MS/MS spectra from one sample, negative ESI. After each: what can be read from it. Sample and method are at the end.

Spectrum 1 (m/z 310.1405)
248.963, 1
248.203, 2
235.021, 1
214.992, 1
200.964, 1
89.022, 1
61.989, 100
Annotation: Formula candidates: C14H20N3O5-, score 0.51. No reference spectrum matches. Retention 3.6 min.

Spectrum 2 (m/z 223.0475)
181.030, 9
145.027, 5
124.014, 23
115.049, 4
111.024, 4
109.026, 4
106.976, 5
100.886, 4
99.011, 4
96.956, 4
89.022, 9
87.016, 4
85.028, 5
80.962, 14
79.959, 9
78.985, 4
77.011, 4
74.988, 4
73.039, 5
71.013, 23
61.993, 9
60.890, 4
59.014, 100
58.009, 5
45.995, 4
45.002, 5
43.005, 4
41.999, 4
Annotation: By mass alone: 71.013 C3H3O2-, 59.014 C2H3O2-. No formula scored well. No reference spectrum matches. Retention 3.6 min.

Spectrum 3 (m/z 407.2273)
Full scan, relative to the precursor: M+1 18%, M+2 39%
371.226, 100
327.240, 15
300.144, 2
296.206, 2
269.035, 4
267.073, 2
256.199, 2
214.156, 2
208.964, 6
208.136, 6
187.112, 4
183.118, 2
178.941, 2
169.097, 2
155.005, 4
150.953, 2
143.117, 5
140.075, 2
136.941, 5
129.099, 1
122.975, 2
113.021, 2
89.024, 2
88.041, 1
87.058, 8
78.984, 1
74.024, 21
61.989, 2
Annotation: By mass alone: 87.058 C3H7N2O-, 74.024 C2H4NO2-. Often a marker: 74.024 (glycinate); isomers are possible. No formula scored well. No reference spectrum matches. Retention 3.6 min.

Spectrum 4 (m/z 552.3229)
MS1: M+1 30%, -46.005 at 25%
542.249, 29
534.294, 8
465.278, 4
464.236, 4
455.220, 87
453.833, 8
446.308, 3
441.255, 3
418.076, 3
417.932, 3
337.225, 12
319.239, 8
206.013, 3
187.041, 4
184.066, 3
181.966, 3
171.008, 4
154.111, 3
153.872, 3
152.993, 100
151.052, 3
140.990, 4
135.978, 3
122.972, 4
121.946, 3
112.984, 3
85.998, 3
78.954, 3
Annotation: Formula candidates: C26H52NO7P2-, score 0.28. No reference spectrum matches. Retention 3.6 min.

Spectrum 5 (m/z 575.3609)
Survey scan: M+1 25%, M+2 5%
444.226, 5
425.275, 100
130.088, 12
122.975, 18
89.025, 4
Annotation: Formula candidates: C31H51N4O4S-, score 0.09. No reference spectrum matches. Retention 3.6 min.

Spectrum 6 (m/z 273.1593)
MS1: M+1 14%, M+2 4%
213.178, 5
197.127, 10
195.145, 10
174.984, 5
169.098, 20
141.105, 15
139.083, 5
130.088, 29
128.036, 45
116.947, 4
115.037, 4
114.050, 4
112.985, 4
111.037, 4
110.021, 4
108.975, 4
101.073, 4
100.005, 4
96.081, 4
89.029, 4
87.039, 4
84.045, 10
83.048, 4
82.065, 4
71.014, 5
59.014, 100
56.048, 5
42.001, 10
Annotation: By mass alone: 128.036 C5H6NO3-, 71.014 C3H3O2-, 59.014 C2H3O2-. No formula scored well. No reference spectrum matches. Retention 3.6 min.

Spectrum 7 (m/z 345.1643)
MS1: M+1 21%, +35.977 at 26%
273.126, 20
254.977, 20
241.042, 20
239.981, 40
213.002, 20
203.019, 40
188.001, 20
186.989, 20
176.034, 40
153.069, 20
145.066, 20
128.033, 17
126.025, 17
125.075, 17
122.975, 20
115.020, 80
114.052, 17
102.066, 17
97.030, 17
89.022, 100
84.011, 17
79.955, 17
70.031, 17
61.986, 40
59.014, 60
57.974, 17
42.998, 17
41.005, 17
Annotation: By mass alone: 84.011 C3H2NO2-, 70.031 C3H4NO-, 59.014 C2H3O2-, 41.005 C2HO-. No formula scored well. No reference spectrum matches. Retention 3.6 min.

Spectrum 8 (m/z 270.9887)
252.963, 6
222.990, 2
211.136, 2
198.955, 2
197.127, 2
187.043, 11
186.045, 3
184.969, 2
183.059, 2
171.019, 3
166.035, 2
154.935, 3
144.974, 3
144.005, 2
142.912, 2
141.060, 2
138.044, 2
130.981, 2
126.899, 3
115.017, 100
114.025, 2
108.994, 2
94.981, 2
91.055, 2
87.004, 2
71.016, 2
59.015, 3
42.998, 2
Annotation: Formula candidates: C5H9N2O7P2-, score 0.09. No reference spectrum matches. Retention 3.6 min.

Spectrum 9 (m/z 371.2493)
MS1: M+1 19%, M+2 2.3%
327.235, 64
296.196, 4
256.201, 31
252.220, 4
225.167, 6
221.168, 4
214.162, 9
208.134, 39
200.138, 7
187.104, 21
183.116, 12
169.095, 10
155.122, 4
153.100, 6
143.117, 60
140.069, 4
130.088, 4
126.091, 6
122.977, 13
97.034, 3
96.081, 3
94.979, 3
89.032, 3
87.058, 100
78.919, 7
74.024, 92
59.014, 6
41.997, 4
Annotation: By mass alone: 87.058 C3H7N2O-, 74.024 C2H4NO2-, 59.014 C2H3O2-. Often a marker: 74.024 (glycinate); isomers are possible. No formula scored well. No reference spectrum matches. Retention 3.6 min.

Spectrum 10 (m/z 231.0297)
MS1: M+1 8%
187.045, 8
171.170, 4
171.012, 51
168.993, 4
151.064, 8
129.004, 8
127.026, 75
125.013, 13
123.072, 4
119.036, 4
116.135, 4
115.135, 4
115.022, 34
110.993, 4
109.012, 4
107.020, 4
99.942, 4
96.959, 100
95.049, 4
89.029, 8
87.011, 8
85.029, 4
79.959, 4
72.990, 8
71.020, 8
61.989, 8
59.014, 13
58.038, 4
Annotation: Precursor loses C2H4O2 to 171.012. By mass alone: 87.011 C3H3O3-, 59.014 C2H3O2-. No formula scored well. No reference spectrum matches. Retention 3.6 min.

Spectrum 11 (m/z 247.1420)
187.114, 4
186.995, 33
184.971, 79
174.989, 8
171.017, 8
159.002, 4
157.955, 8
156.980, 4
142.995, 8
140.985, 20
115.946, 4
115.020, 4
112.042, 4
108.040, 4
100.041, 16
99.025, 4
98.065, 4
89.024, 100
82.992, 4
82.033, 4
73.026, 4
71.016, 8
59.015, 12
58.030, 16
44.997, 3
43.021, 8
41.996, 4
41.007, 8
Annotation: By mass alone: 100.041 C4H6NO2-, 71.016 C3H3O2-, 59.015 C2H3O2-, 58.030 C2H4NO-, 43.021 C2H3O-. No formula scored well. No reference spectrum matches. The spectrum may be mixed. Retention 3.6 min.

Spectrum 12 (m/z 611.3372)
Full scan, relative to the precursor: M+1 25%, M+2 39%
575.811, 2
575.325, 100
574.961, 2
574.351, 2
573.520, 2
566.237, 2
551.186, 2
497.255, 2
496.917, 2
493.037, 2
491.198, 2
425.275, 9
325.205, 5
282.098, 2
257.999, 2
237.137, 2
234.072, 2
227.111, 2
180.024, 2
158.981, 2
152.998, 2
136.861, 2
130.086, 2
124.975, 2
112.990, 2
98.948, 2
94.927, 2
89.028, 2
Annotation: Precursor loses 2 H2O to 575.325. Formula candidates: C39H47O6-, score 0.10. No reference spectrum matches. Retention 3.6 min.

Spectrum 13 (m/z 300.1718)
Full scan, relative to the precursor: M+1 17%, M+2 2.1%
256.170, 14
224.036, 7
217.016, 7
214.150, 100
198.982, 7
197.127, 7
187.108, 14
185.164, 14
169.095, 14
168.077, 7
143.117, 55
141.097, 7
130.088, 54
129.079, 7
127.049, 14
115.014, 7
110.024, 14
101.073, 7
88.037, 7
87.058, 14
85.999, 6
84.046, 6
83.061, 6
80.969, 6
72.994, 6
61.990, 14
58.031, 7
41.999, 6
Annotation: By mass alone: 101.073 C4H9N2O-, 87.058 C3H7N2O-, 72.994 C2HO3-, 58.031 C2H4NO-. No formula scored well. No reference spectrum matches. Retention 3.6 min.

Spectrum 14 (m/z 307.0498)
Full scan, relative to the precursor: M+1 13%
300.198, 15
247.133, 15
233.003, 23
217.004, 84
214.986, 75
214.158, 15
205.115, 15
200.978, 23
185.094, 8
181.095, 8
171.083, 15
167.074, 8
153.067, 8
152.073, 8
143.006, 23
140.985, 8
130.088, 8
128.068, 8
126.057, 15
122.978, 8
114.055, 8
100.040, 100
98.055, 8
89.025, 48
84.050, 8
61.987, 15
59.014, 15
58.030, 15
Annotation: By mass alone: 89.025 C3H5O3-, 59.014 C2H3O2-, 58.030 C2H4NO-. Often a marker: 89.025 (lactate); isomers are possible. No formula scored well. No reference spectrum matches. Retention 3.6 min.

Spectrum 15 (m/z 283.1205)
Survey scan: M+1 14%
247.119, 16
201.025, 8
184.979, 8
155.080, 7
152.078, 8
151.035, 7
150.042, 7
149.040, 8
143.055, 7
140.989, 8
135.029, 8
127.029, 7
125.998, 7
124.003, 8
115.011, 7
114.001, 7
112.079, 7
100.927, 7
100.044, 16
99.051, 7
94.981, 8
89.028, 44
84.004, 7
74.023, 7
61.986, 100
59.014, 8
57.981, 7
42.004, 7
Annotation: By mass alone: 112.079 C6H10NO-, 59.014 C2H3O2-. No formula scored well. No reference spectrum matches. Retention 3.6 min.

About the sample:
Species: Haliotis discus hannai
Mass spectrometer: ABI Sciex 5600 TripleTOF
Acclimation: 30 °C for 62 days
Method: negative ion mode, HILIC
Material: hepatopancreas
Treatment: 31 °C acute heat for 3 hours
Run details: heat exposure: group H exposure to 31°C for 3hours; chromatography: HILIC; Acquity UPLC BEH Amide (100 x 2.1mm, 1.7µm)
Project: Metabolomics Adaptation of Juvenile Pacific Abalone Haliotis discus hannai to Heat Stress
